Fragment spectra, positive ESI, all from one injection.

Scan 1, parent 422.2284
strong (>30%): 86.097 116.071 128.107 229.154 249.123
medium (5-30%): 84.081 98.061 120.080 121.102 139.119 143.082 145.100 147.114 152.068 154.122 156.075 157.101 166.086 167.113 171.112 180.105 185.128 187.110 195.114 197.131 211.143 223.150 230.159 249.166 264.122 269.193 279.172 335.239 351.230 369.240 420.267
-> Tentative composition C21H32N3O6+. Elutes at 245 s.
Peaks:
  84.081: C5H10N+
  86.097: C5H12N+
  98.061: C5H8NO+
  116.071: C5H10NO2+
  120.080: C8H10N+
  121.102: C9H13+
  128.107: C7H14NO+
  143.082: C6H11N2O2+
  145.100: C11H13+
  154.122: C9H16NO+
  157.101: C12H13+
  166.086: C9H12NO2+
  171.112: C8H15N2O2+
  185.128: C9H17N2O2+
  195.114: C10H15N2O2+
  197.131: C15H17+
  211.143: C11H19N2O2+
  229.154: C11H21N2O3+
  249.123: C13H17N2O3+
  264.122: C14H18NO4+
  351.230: C19H31N2O4+ loss of C2HNO2

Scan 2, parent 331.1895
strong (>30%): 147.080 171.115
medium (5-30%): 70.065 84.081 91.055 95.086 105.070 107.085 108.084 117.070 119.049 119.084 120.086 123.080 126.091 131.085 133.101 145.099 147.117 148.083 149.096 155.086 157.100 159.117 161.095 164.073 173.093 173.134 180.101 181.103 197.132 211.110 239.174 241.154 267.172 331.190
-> Losses from the precursor: CH2O2 + H2O to 267.172. Low-mass fragments fit 159.117 C12H15+, 155.086 C12H11+, 147.117 C11H15+, 133.101 C10H13+, 117.070 C9H9+, 107.085 C8H11+, 105.070 C8H9+, 95.086 C7H11+, 84.081 C5H10N+, 70.065 C4H8N+. Elutes at 246 s.

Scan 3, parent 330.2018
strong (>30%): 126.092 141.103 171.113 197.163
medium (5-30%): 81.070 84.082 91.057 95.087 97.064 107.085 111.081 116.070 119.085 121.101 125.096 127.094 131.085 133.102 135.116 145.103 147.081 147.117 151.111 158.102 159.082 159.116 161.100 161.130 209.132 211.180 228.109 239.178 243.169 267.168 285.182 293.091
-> Tentative composition C15H28N3O5+. A better scan would help confirm this. Elutes at 247 s.
Peaks:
  81.070: C6H9+
  97.064: C6H9O+
  107.085: C8H11+
  111.081: C7H11O+
  116.070: C5H10NO2+
  119.085: C9H11+
  121.101: C9H13+
  125.096: C8H13O+
  126.092: C7H12NO+
  131.085: C10H11+
  135.116: C10H15+
  141.103: C7H13N2O+
  147.081: C10H11O+
  147.117: C11H15+
  151.111: C10H15O+
  159.116: C12H15+
  171.113: C8H15N2O2+
  197.163: C11H21N2O+
  211.180: C12H23N2O+
  243.169: C12H23N2O3+ loss of C3H5NO2
  267.168: C14H23N2O3+ loss of CH5NO2
  285.182: C14H25N2O4+ loss of CH3NO

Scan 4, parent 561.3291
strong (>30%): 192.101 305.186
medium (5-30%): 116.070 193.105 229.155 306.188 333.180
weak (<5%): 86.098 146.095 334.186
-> Tentative composition C29H45N4O7+. Elutes at 249 s.
Peaks:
  116.070: C5H10NO2+
  192.101: C11H14NO2+
  229.155: C11H21N2O3+
  305.186: C17H25N2O3+
  333.180: C18H25N2O4+

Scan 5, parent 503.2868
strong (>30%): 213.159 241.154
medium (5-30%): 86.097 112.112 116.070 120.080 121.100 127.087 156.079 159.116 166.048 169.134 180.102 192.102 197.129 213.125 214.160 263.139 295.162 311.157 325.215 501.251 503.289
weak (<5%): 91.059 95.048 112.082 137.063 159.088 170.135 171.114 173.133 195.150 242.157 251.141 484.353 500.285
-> Likely formula C26H38N4O6 ([M+H]+, ion C26H39N4O6+). Elutes at 249 s.
Peaks:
  86.097: C5H12N+
  112.112: C7H14N+
  116.070: C5H10NO2+
  120.080: C8H10N+
  121.100: C9H13+
  127.087: C6H11N2O+
  159.088: C5H11N4O2+
  159.116: C12H15+
  169.134: C9H17N2O+
  173.133: C13H17+
  180.102: C10H14NO2+
  192.102: C11H14NO2+
  195.150: C11H19N2O+
  197.129: C10H17N2O2+
  213.159: C11H21N2O2+
  241.154: C12H21N2O3+
  263.139: C14H19N2O3+
  295.162: C10H23N4O6+
  325.215: C22H29O2+
  503.289: precursor

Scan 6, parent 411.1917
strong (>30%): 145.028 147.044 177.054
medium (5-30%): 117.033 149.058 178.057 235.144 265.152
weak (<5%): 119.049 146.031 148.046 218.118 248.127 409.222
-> Likely COc1cc(C=CC(=O)NCCCCNC(=O)C=Cc2ccc(O)cc2)ccc1O (C23H26N2O5, [M+H]+). Likely class: Cinnamic acids and derivatives. Elutes at 250 s.
Ranked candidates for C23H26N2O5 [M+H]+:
  COc1cc(C=CC(=O)NCCCCNC(=O)C=Cc2ccc(O)cc2)ccc1O 0.72
  Coumaroyl feruloylputrescine, COc1cc(C=CC(=O)N(CCCCN)C(=O)C=Cc2ccc(O)cc2)ccc1O 0.04
  other 0.24
Peaks:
  117.033: C8H5O+
  119.049: C8H7O+ (piece *C=Cc1ccc(O)cc1)
  145.028: C9H5O2+
  147.044: C9H7O2+ coumaroyl acylium
  177.054: C10H9O3+ feruloyl acylium
  218.118: C13H16NO2+ (piece *CCCCNC(=O)C=Cc1ccc(O)cc1)
  235.144: C13H19N2O2+ (piece *NCCCCNC(=O)C=Cc1ccc(O)cc1)
  265.152: C14H21N2O3+

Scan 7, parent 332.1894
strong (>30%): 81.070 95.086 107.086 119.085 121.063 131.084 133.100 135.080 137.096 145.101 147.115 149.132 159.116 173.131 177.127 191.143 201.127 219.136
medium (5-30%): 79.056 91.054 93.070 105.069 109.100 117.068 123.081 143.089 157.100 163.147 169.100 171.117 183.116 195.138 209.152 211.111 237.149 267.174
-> Tentative composition C16H30NO4S+. A better scan would help confirm this. Elutes at 253 s.
Peaks:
  81.070: C6H9+
  91.054: C7H7+
  93.070: C7H9+
  95.086: C7H11+
  105.069: C8H9+
  107.086: C8H11+
  109.100: C8H13+
  119.085: C9H11+
  123.081: C8H11O+
  131.084: C10H11+
  133.100: C10H13+
  135.080: C9H11O+
  137.096: C9H13O+
  143.089: C8H15S+
  145.101: C11H13+
  149.132: C11H17+
  157.100: C12H13+
  159.116: C12H15+
  163.147: C12H19+
  169.100: C13H13+
  171.117: C13H15+
  173.131: C13H17+
  177.127: C12H17O+
  183.116: C14H15+
  191.143: C13H19O+
  195.138: C12H19O2+
  201.127: C14H17O+
  209.152: C13H21O2+
  219.136: C14H19O2+
  237.149: C14H21O3+ loss of C2H9NOS

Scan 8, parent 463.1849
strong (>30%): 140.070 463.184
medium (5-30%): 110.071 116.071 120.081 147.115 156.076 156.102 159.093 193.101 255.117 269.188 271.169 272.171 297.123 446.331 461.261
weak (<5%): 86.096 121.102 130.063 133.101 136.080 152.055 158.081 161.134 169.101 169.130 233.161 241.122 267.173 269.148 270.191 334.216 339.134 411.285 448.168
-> Likely Diferuloyl putrescine, COc1cc(C=CC(=O)NCCCCNC(=O)C=Cc2ccc(O)c(OC)c2)ccc1O (C24H28N2O6, [M+Na]+). Likely class: Cinnamic acids and derivatives. This ion alone may not settle the call. Elutes at 255 s.
Peaks:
  86.096: C5H12N+
  116.071: C5H10NO2+
  120.081: C8H10N+
  121.102: C9H13+
  130.063: C7H9NNa+
  133.101: C10H13+
  140.070: C7H10NO2+
  152.055: C4H10NO5+
  156.102: C8H14NO2+
  158.081: C7H12NO3+
  169.101: C13H13+
  169.130: C7H18N2NaO+
  193.101: C15H13+
  233.161: C12H22N2NaO+
  241.122: C16H17O2+
  255.117: C20H15+
  271.169: C18H23O2+
  463.184: precursor

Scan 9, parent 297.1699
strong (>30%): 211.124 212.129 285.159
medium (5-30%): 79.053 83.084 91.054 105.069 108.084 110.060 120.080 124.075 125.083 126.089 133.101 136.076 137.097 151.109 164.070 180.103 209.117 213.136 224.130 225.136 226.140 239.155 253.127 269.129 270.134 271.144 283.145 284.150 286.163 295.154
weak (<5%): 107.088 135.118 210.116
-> Low-mass fragments fit 133.101 C10H13+, 120.080 C8H10N+, 91.054 C7H7+, 83.084 C6H11+. Elutes at 257 s.

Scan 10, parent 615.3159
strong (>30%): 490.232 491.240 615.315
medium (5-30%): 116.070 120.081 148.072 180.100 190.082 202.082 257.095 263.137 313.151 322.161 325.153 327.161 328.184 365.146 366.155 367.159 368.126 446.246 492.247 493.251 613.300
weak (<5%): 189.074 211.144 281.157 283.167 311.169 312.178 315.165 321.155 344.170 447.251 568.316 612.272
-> Tentatively Urobilinogen, CCC1=C(C)C(Cc2[nH]c(Cc3[nH]c(CC4NC(=O)C(C)=C4CC)c(C)c3CCC(=O)O)c(CCC(=O)O)c2C)NC1=O (C33H44N4O6, [M+Na]+). Elutes at 257 s.
Ranked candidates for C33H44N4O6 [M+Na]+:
  Urobilinogen, CCC1=C(C)C(Cc2[nH]c(Cc3[nH]c(CC4NC(=O)C(C)=C4CC)c(C)c3CCC(=O)O)c(CCC(=O)O)c2C)NC1=O 0.58
  CCC1=C(C)C(Cc2[nH]c(Cc3[nH]c(CC4NC(=O)C(CC)=C4C)c(C)c3CCC(=O)O)c(CCC(=O)O)c2C)NC1=O 0.05
  other 0.37
Peaks:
  116.070: C5H10NO2+
  120.081: C8H10N+
  281.157: C11H22N4NaO3+
  322.161: C15H25NNaO5+
  366.155: C22H21N3NaO+
  615.315: precursor

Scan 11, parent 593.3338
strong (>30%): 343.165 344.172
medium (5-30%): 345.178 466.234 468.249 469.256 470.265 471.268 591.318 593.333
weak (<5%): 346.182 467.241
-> Likely formula C33H44N4O6 ([M+H]+, ion C33H45N4O6+). Likely class: Tetrapyrroles and derivatives. Elutes at 258 s.
Ranked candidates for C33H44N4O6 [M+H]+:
  CCC1=C(C)C(=O)NC1CC1=NC(=Cc2[nH]c(CC3NC(=O)C(CC)C3C)c(C)c2CCC(=O)O)C(CCC(=O)O)=C1C (in silico) 0.12
  CCC=C(C)C(Cc1[nH]c(C=C2N=C(CC3NC(=O)C(C)=C3CC)C(C)=C2CCC(=O)O)c(CCC(=O)O)c1C)NC=O 0.04
  other 0.84
Peaks:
  343.165: C19H23N2O4+
  467.241: C28H35O6+
  469.256: C28H37O6+
  593.333: precursor

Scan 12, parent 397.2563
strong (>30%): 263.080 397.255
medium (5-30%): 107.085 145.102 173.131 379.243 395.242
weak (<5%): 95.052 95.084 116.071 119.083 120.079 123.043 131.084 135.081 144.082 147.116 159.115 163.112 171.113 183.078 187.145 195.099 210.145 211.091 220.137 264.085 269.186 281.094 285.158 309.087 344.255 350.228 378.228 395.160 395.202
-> Losses from the precursor: H2O to 379.243. Low-mass fragments fit 116.071 C5H10NO2+, 107.085 C8H11+. Elutes at 259 s.

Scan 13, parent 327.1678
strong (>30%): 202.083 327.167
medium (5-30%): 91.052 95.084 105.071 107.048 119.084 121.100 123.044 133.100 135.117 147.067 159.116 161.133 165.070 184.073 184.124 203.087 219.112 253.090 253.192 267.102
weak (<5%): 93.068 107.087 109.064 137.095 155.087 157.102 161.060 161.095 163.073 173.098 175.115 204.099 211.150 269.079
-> Tentative composition C17H24N2NaO3+. Elutes at 261 s.
Peaks:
  95.084: C7H11+
  105.071: C8H9+
  107.048: C5H8NaO+
  109.064: C7H9O+
  121.100: C9H13+
  123.044: C7H7O2+
  133.100: C10H13+
  135.117: C10H15+
  137.095: C9H13O+
  159.116: C12H15+
  161.060: C10H9O2+
  161.095: C11H13O+
  161.133: C12H17+
  163.073: C8H12NaO2+
  165.070: C13H9+
  184.073: C10H11NNaO+
  202.083: C10H13NNaO2+
  204.099: C10H15NNaO2+

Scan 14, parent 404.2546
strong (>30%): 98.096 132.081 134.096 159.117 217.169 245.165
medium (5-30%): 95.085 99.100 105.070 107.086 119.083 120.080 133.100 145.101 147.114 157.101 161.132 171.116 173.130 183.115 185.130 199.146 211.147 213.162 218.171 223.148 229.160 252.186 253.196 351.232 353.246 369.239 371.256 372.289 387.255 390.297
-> Low-mass fragments fit 161.132 C12H17+, 159.117 C12H15+, 157.101 C12H13+, 145.101 C11H13+, 134.096 C9H12N+, 132.081 C9H10N+, 107.086 C8H11+, 105.070 C8H9+, 98.096 C6H12N+, 95.085 C7H11+. Elutes at 267 s.

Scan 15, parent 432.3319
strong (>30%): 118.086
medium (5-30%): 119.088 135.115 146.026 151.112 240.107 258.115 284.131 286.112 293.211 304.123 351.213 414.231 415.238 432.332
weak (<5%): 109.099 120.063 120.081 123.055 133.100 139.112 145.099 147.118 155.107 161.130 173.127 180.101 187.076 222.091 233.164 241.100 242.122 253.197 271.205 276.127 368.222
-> Formula candidates: C23H46NO6+, score 0.10. Low-mass fragments fit 118.086 C5H12NO2+. Elutes at 267 s.

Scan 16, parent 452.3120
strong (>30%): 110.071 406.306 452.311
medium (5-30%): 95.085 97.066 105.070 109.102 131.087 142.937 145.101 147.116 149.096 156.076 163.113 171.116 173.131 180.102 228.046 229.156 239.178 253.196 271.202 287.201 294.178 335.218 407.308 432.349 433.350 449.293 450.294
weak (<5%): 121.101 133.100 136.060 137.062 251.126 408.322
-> Likely formula C24H41N3O5 ([M+H]+, ion C24H42N3O5+). A better scan would help confirm this. Elutes at 267 s.
Peaks:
  95.085: C7H11+
  105.070: C8H9+
  109.102: C8H13+
  110.071: C5H8N3+
  121.101: C9H13+
  133.100: C10H13+
  136.060: C4H10NO4+
  145.101: C11H13+
  147.116: C11H15+
  149.096: C10H13O+
  156.076: C6H10N3O2+
  171.116: C13H15+
  173.131: C13H17+
  180.102: C10H14NO2+
  229.156: C11H21N2O3+
  239.178: C18H23+
  271.202: C14H27N2O3+
  287.201: C19H27O2+
  406.306: C23H40N3O3+ loss of CH2O2
  408.322: C23H42N3O3+ loss of CO2
  452.311: precursor

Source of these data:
Source: Mus musculus
Acquired on: maXis
Preparation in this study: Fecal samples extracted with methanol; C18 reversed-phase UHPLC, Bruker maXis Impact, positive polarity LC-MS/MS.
This injection: extract: methanol; material: feces; method: C18 RP-UHPLC, positive mode, maXis Impact
Project: SEED Mouse Fecal
Repository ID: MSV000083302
